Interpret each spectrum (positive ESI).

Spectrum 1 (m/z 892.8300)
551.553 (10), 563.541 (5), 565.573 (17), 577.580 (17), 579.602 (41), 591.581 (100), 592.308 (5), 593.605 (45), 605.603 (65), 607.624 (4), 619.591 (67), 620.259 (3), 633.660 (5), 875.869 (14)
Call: Tentative composition C56H110NO6+. It comes off at 71.0 min.

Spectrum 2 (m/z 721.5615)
105.950 (4), 120.066 (4), 146.131 (4), 178.008 (4), 184.073 (100, C5H15NO4P+), 185.076 (12), 328.952 (4), 384.853 (3), 613.406 (4), 687.978 (4)
Call: A weak lead: SM 37:4;O2, C42H79N2O6P, [M+H-H2O]+. It comes off at 74.2 min.

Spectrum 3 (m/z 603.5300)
93.070 (17, C7H9+), 95.085 (89, C7H11+), 97.101 (45, C7H13+), 107.085 (14, C8H11+), 109.101 (54, C8H13+), 111.117 (16, C8H15+), 121.101 (42, C9H13+), 123.117 (26, C9H15+), 135.117 (44, C10H15+), 137.133 (10, C10H17+), 149.132 (15, C11H17+), 247.241 (16, C18H31+), 265.252 (34, C18H33O+), 603.534 (100, C39H71O4+ precursor)
Call: C39H71O4+; most likely C39H72O5 as [M+H-H2O]+. No structure assigned. Likely class: Glycerolipids. It comes off at 85.3 min.

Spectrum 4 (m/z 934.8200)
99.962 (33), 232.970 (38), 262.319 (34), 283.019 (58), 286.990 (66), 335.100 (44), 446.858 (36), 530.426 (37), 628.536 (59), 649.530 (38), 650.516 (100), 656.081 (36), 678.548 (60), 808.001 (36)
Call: Tentative composition C61H108NO5+. Another ion of the same compound would help confirm this. It comes off at 69.8 min.

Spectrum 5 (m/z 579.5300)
95.085 (65, C7H11+), 97.101 (26, C7H13+), 109.101 (43, C8H13+), 111.117 (11, C8H15+), 121.101 (4, C9H13+), 123.117 (28, C9H15+), 125.132 (4, C9H17+), 135.116 (4, C10H15+), 137.132 (11, C10H17+), 151.148 (5, C11H19+), 165.163 (4, C12H21+), 239.236 (11, C16H31O+), 267.268 (7, C18H35O+), 579.533 (100, C37H71O4+ precursor)
Call: Tentative composition C37H71O4+. It comes off at 70.4 min.

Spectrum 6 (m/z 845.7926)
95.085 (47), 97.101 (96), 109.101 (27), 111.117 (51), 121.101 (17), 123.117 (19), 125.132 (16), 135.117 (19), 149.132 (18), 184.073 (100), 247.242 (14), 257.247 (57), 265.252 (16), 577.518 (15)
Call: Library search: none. No formula scored well. Fragments with one fitting formula: 149.132 C11H17+, 135.117 C10H15+, 125.132 C9H17+, 123.117 C9H15+, 121.101 C9H13+, 111.117 C8H15+, 109.101 C8H13+, 97.101 C7H13+, 95.085 C7H11+. It comes off at 70.9 min.

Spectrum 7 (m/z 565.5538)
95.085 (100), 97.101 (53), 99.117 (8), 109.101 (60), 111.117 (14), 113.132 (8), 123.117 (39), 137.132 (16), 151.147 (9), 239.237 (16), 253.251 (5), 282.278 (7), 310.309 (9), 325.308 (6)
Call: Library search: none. Formula candidates: C37H73O3+ (79% of fragment height). Top candidate: [M+H]+ of C37H72O3. If C37H73O3+: peaks explained: 325.308 C21H41O2+, 253.251 C17H33O+, 239.237 C16H31O+, 151.147 C11H19+, 137.132 C10H17+, 123.117 C9H15+, 113.132 C8H17+, 111.117 C8H15+, 109.101 C8H13+, 99.117 C7H15+, 97.101 C7H13+, 95.085 C7H11+. It comes off at 70.5 min.

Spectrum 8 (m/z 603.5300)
93.070 (16, C7H9+), 95.085 (87, C7H11+), 97.101 (46, C7H13+), 107.086 (13, C8H11+), 109.101 (49, C8H13+), 111.117 (19, C8H15+), 121.101 (48, C9H13+), 123.117 (24, C9H15+), 135.116 (40, C10H15+), 137.132 (11, C10H17+), 149.132 (26, C11H17+), 247.242 (14, C18H31+), 265.252 (30, C18H33O+), 603.534 (100, C39H71O4+ precursor)
Call: C39H71O4+; most likely C39H72O5 as [M+H-H2O]+. No structure assigned. Likely class: Glycerolipids. It comes off at 83.2 min.

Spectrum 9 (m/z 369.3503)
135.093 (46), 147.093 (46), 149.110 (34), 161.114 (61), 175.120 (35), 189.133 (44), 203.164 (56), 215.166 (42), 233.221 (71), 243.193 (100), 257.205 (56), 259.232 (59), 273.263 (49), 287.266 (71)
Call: Composition C27H45+; not identified further. This scan alone may not settle the call. Much of the strong signal is not assigned to this ion. It comes off at 72.0 min.

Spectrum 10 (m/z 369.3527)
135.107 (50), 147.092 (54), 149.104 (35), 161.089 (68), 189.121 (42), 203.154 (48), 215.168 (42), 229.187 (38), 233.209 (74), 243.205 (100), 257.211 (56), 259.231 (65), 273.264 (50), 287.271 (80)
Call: Composition C27H45+; not identified further. This scan alone may not settle the call. Much of the strong signal is not assigned to this ion. It comes off at 70.7 min.

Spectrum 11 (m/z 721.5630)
110.124 (5), 173.152 (4), 184.073 (100, C5H15NO4P+), 185.077 (11), 264.177 (4), 301.957 (6), 398.727 (5), 573.719 (6)
Call: Likely the lipid SM 37:4;O2 (C42H79N2O6P, [M+H-H2O]+). It comes off at 86.2 min.

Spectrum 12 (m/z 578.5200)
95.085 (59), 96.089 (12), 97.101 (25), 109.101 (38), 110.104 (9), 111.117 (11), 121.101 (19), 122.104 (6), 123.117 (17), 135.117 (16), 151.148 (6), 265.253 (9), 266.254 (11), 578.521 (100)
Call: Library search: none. No formula scored well. Fragments with one fitting formula: 151.148 C11H19+, 135.117 C10H15+, 123.117 C9H15+, 121.101 C9H13+, 111.117 C8H15+, 109.101 C8H13+, 97.101 C7H13+, 95.085 C7H11+. It comes off at 89.1 min.

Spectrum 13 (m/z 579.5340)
95.085 (100, C7H11+), 97.101 (37, C7H13+), 109.101 (64, C8H13+), 111.117 (13, C8H15+), 123.117 (32, C9H15+), 135.117 (4), 137.132 (10, C10H17+), 151.148 (5, C11H19+), 239.237 (4), 579.532 (13, C37H71O4+ precursor)
Call: Tentative composition C37H71O4+. It comes off at 71.5 min.

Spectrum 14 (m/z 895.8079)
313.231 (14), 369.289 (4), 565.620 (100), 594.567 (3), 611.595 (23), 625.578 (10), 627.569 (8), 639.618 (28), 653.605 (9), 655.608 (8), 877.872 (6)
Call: Composition C59H107O5+; not identified further. This scan alone may not settle the call. Much of the strong signal is not assigned to this ion. It comes off at 71.0 min.

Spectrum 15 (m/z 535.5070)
93.070 (6, C7H9+), 95.085 (39, C7H11+), 97.101 (100, C7H13+), 107.085 (5, C8H11+), 109.101 (27, C8H13+), 111.117 (33, C8H15+), 121.101 (15, C9H13+), 123.116 (12, C9H15+), 125.132 (5, C9H17+), 135.116 (13, C10H15+), 149.132 (8, C11H17+), 237.220 (5), 259.263 (4, C16H35O2+), 302.121 (5)
Call: Tentative composition C35H67O3+. It comes off at 69.9 min.

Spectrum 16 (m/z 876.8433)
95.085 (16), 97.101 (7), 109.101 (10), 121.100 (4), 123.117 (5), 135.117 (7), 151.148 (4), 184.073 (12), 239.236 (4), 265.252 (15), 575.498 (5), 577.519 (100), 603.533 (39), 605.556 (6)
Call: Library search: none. No formula scored well. Fragments with one fitting formula: 135.117 C10H15+, 123.117 C9H15+, 109.101 C8H13+, 97.101 C7H13+, 95.085 C7H11+. It comes off at 71.7 min.

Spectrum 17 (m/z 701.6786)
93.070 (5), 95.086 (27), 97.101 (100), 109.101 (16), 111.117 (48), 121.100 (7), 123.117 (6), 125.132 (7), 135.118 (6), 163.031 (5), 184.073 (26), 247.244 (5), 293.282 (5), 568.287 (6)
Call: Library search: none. Formula candidates: C47H89O3+ (63% of fragment height). Top candidate: [M+H]+ of C47H88O3. If C47H89O3+: main product ions: 293.282 C20H37O+, 125.132 C9H17+, 123.117 C9H15+, 121.100 C9H13+, 111.117 C8H15+, 109.101 C8H13+, 97.101 C7H13+, 95.086 C7H11+, 93.070 C7H9+. It comes off at 75.4 min.

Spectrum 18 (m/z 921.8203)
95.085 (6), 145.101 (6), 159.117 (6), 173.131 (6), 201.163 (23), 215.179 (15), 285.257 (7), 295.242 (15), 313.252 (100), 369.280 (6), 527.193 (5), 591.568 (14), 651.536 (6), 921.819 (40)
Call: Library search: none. No formula scored well. Fragments with one fitting formula: 159.117 C12H15+, 145.101 C11H13+, 95.085 C7H11+. It comes off at 70.9 min.

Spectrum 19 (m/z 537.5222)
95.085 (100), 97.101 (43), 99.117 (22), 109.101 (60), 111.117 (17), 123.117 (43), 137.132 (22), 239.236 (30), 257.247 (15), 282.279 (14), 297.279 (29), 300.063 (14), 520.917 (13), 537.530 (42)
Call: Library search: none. Formula candidates: C35H69O3+ (75% of fragment height). Top candidate: [M+H]+ of C35H68O3. If C35H69O3+: main product ions: 297.279 C19H37O2+, 257.247 C16H33O2+, 239.236 C16H31O+, 137.132 C10H17+, 123.117 C9H15+, 111.117 C8H15+, 109.101 C8H13+, 99.117 C7H15+, 97.101 C7H13+, 95.085 C7H11+. It comes off at 71.1 min.

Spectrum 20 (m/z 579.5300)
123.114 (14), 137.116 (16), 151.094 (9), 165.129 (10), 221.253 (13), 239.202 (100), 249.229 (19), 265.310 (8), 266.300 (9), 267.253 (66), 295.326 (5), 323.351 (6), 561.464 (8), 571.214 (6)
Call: Composition C37H71O4+; not identified further. This scan alone may not settle the call. It comes off at 73.3 min.

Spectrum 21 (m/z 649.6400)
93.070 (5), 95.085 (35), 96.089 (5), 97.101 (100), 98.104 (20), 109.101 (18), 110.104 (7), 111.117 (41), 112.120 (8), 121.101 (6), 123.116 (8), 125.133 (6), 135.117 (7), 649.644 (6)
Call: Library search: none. Formula candidates: C45H81N2+ (66% of fragment height). Fragments with one fitting formula: 135.117 C10H15+, 125.133 C9H17+, 123.116 C9H15+, 121.101 C9H13+, 111.117 C8H15+, 109.101 C8H13+, 97.101 C7H13+, 95.085 C7H11+. It comes off at 74.7 min.

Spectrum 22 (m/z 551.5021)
95.086 (61, C7H11+), 97.101 (19, C7H13+), 109.101 (46, C8H13+), 111.117 (7, C8H15+), 123.117 (28, C9H15+), 125.132 (4, C9H17+), 137.132 (14, C10H17+), 151.148 (5, C11H19+), 165.162 (3), 221.226 (4, C16H29+), 239.237 (28, C16H31O+), 439.203 (6), 495.265 (10), 551.503 (100, C35H67O4+ precursor)
Call: Composition C35H67O4+; not identified further. It comes off at 74.7 min.

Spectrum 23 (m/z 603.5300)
93.070 (9, C7H9+), 95.085 (65, C7H11+), 97.101 (35, C7H13+), 107.085 (10, C8H11+), 109.101 (44, C8H13+), 111.117 (11, C8H15+), 121.101 (33, C9H13+), 123.116 (23, C9H15+), 135.116 (36, C10H15+), 149.132 (13, C11H17+), 151.147 (9, C11H19+), 247.242 (12, C18H31+), 265.251 (31, C18H33O+), 603.533 (100, C39H71O4+ precursor)
Call: C39H71O4+; most likely C39H72O5 as [M+H-H2O]+. No structure assigned. It comes off at 88.5 min.

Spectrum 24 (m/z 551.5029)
95.085 (100, C7H11+), 97.101 (31, C7H13+), 109.101 (75, C8H13+), 111.117 (10, C8H15+), 123.117 (41, C9H15+), 125.132 (4, C9H17+), 137.132 (17, C10H17+), 151.148 (5, C11H19+), 165.163 (5, C12H21+), 239.236 (25, C16H31O+), 383.140 (4), 439.202 (13), 495.265 (11), 551.502 (79, C35H67O4+ precursor)
Call: Composition C35H67O4+; not identified further. Likely class: Glycerolipids. It comes off at 73.5 min.

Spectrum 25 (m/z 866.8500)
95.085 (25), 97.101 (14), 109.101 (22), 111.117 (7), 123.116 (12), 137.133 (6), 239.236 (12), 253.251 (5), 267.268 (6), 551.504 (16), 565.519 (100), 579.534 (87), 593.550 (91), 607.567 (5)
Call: Tentative composition C55H112NO5+. This scan alone may not settle the call. Much of the strong signal is not assigned to this ion. It comes off at 72.4 min.

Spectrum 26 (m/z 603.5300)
93.070 (13, C7H9+), 95.085 (72, C7H11+), 97.101 (35, C7H13+), 107.085 (13, C8H11+), 109.101 (62, C8H13+), 111.117 (21, C8H15+), 121.101 (47, C9H13+), 123.117 (25, C9H15+), 135.117 (34, C10H15+), 149.132 (18, C11H17+), 163.148 (12, C12H19+), 247.242 (11, C18H31+), 265.251 (33, C18H33O+), 603.533 (100, C39H71O4+ precursor)
Call: C39H71O4+; most likely C39H72O5 as [M+H-H2O]+. No structure assigned. Likely class: Glycerolipids. It comes off at 89.6 min.

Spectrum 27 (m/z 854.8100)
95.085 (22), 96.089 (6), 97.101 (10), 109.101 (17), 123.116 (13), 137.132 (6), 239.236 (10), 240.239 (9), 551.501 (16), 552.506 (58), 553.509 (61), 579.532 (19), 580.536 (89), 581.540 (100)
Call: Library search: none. No formula scored well. Fragments with one fitting formula: 137.132 C10H17+, 123.116 C9H15+, 109.101 C8H13+, 97.101 C7H13+, 95.085 C7H11+. It comes off at 71.2 min.

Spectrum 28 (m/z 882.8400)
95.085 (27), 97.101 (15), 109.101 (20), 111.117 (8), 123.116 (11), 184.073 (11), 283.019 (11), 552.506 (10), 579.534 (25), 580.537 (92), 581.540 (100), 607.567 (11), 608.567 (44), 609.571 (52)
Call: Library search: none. No formula scored well. Fragments with one fitting formula: 123.116 C9H15+, 111.117 C8H15+, 109.101 C8H13+, 97.101 C7H13+, 95.085 C7H11+. It comes off at 73.1 min.

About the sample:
Organism: Homo sapiens
MS platform: LTQ Orbitrap Velos
Preparation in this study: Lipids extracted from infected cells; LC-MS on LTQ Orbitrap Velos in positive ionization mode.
Sample: material: cells; strain: 2B4; treatment: icSARS-CoV delta ORF6 mutant infection; time: 48 h post-infection; dose: MOI 5; method: lipidomics, positive ionization, LTQ Orbitrap Velos
Project: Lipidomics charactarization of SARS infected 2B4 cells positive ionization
Keywords: proteomics
Accession: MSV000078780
